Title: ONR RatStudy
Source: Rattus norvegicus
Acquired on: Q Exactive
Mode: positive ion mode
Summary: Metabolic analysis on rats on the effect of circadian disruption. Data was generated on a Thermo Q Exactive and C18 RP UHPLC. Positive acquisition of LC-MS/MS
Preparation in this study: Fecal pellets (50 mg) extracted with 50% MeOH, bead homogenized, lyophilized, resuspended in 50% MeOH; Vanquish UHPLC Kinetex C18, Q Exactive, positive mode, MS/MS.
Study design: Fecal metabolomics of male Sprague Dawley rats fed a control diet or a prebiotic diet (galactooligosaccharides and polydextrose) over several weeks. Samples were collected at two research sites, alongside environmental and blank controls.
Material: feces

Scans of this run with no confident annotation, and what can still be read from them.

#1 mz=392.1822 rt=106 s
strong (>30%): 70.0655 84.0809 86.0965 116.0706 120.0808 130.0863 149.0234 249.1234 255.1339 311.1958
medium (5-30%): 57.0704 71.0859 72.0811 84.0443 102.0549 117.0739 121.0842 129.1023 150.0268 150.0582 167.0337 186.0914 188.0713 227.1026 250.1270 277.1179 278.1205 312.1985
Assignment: Tentatively Phe-Glu-Pro, NC(Cc1ccccc1)C(=O)NC(CCC(=O)O)C(=O)N1CCCC1C(=O)O or a related isomer (C19H25N3O6, [M+H]+). Likely class: Carboxylic acids and derivatives. This scan alone may not settle the call.
Peak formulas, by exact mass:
- m/z 57.0704 C4H9+
- m/z 70.0655 C4H8N+
- m/z 71.0859 C5H11+
- m/z 72.0811 C4H10N+
- m/z 84.0443 C4H6NO+
- m/z 84.0809 C5H10N+
- m/z 86.0965 C5H12N+
- m/z 102.0549 C4H8NO2+
- m/z 116.0706 C5H10NO2+
- m/z 120.0808 C8H10N+
- m/z 129.1023 C6H13N2O+
- m/z 130.0863 C6H12NO2+
- m/z 149.0234 C8H5O3+
- m/z 167.0337 C8H7O4+
- m/z 186.0914 C12H12NO+
- m/z 188.0713 C11H10NO2+
- m/z 227.1026 C10H15N2O4+
- m/z 249.1234 C13H17N2O3+
- m/z 255.1339 C12H19N2O4+
- m/z 277.1179 C14H17N2O4+
Structure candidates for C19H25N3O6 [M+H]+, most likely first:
- 0.64 Phe-Glu-Pro, NC(Cc1ccccc1)C(=O)NC(CCC(=O)O)C(=O)N1CCCC1C(=O)O
- 0.36 none of these

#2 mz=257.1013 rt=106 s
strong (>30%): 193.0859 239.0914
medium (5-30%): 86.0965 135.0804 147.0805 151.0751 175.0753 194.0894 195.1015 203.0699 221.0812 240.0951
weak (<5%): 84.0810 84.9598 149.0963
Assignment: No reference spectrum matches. Formula: undetermined. Precursor loses H2O to 239.0914, CH2O2 + H2O to 193.0859. Fragments with one fitting formula: 86.0965 C5H12N+.

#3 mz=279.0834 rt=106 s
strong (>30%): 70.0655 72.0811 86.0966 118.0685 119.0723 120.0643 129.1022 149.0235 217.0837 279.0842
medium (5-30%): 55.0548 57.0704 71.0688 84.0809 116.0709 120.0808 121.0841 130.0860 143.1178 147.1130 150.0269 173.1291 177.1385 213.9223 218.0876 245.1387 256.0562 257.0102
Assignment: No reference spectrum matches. Ranked ion formulas (unconfirmed): C10H19N2O3S2+ (score 0.26, explains 87%). Fragments with one fitting formula: 120.0808 C8H10N+, 120.0643 C4H10NO3+, 116.0709 C5H10NO2+, 86.0966 C5H12N+, 84.0809 C5H10N+, 72.0811 C4H10N+, 70.0655 C4H8N+, 57.0704 C4H9+, 55.0548 C4H7+. Often a marker: 120.0808 (phenylalanine immonium), 86.0966 (leucine or isoleucine immonium), 84.0809 (lysine or pipecolate immonium); isomers are possible.

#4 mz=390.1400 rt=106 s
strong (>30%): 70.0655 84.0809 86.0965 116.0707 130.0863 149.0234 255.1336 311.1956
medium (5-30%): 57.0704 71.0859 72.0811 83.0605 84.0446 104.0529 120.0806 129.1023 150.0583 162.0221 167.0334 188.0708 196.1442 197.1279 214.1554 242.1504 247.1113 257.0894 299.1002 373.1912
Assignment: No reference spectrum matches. Ranked ion formulas (unconfirmed): C17H20N5O6+ (score 0.19, explains 89%); C13H26N3NaO7P+ (score 0.08, explains 93%). Fragments with one fitting formula: 120.0806 C8H10N+, 116.0707 C5H10NO2+, 86.0965 C5H12N+, 84.0809 C5H10N+, 84.0446 C4H6NO+, 83.0605 C4H7N2+, 72.0811 C4H10N+, 71.0859 C5H11+, 70.0655 C4H8N+, 57.0704 C4H9+. Often a marker: 86.0965 (leucine or isoleucine immonium), 84.0809 (lysine or pipecolate immonium), 70.0655 (proline immonium); isomers are possible.

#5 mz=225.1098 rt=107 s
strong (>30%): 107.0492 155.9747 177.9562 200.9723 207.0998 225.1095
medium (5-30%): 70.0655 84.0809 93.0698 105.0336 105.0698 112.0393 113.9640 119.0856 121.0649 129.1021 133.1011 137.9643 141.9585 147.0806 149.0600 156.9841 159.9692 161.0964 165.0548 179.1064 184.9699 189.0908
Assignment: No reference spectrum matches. Formula: undetermined. Precursor loses H2O to 207.0998. Fragments with one fitting formula: 84.0809 C5H10N+, 70.0655 C4H8N+. Often a marker: 84.0809 (lysine or pipecolate immonium), 70.0655 (proline immonium); isomers are possible.

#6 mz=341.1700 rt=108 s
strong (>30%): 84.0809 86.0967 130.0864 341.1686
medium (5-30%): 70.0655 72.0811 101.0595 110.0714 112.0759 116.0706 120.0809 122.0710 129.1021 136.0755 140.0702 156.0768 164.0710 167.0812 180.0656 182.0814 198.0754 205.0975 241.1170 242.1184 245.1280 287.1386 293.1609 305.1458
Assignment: C16H25N2O6+; most likely C16H24N2O6 as [M+H]+. No structure assigned.
Peak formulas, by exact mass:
- m/z 70.0655 C4H8N+
- m/z 72.0811 C4H10N+
- m/z 84.0809 C5H10N+
- m/z 86.0967 C5H12N+
- m/z 101.0595 C5H9O2+
- m/z 112.0759 C6H10NO+
- m/z 116.0706 C5H10NO2+
- m/z 120.0809 C8H10N+
- m/z 129.1021 C6H13N2O+
- m/z 130.0864 C6H12NO2+
- m/z 136.0755 C8H10NO+
- m/z 140.0702 C7H10NO2+
- m/z 164.0710 C9H10NO2+
- m/z 167.0812 C8H11N2O2+
- m/z 180.0656 C9H10NO3+
- m/z 182.0814 C9H12NO3+
- m/z 198.0754 C9H12NO4+
- m/z 205.0975 C11H13N2O2+
- m/z 241.1170 C11H17N2O4+
- m/z 242.1184 C15H16NO2+ (loss of CH9NO4)
- m/z 245.1280 C14H17N2O2+ (loss of C2H8O4)
- m/z 287.1386 C16H19N2O3+ (loss of 3 H2O)
- m/z 341.1686 C16H25N2O6+ precursor

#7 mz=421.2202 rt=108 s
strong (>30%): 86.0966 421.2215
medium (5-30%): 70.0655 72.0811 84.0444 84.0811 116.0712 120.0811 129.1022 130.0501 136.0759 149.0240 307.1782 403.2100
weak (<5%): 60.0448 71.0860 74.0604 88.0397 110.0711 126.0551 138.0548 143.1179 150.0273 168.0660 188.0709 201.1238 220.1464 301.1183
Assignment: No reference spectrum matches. Formula: undetermined. Precursor loses H2O to 403.2100. Fragments with one fitting formula: 130.0501 C5H8NO3+, 120.0811 C8H10N+, 116.0712 C5H10NO2+, 88.0397 C3H6NO2+, 86.0966 C5H12N+, 84.0811 C5H10N+, 84.0444 C4H6NO+, 74.0604 C3H8NO+, 72.0811 C4H10N+, 71.0860 C5H11+, 70.0655 C4H8N+, 60.0448 C2H6NO+. Often a marker: 120.0811 (phenylalanine immonium), 86.0966 (leucine or isoleucine immonium), 84.0811 (lysine or pipecolate immonium); isomers are possible.

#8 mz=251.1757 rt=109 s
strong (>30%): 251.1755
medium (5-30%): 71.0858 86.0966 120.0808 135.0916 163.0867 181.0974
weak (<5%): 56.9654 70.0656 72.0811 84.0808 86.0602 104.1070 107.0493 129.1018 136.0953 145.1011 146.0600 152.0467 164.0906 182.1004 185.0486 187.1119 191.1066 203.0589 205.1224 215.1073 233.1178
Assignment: C14H23N2O2+; most likely C14H22N2O2 as [M+H]+. No structure assigned.
Peak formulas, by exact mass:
- m/z 70.0656 C4H8N+
- m/z 71.0858 C5H11+
- m/z 72.0811 C4H10N+
- m/z 84.0808 C5H10N+
- m/z 86.0602 C4H8NO+
- m/z 86.0966 C5H12N+
- m/z 104.1070 C5H14NO+
- m/z 107.0493 C7H7O+
- m/z 120.0808 C8H10N+
- m/z 129.1018 C6H13N2O+
- m/z 135.0916 C8H11N2+
- m/z 145.1011 C11H13+
- m/z 163.0867 C9H11N2O+ (loss of C5H12O)
- m/z 181.0974 C9H13N2O2+ (loss of C5H10)
- m/z 187.1119 C13H15O+ (loss of CH8N2O)
- m/z 191.1066 C12H15O2+ (loss of C2H8N2)
- m/z 205.1224 C13H17O2+ (loss of CH6N2)
- m/z 251.1755 C14H23N2O2+ precursor
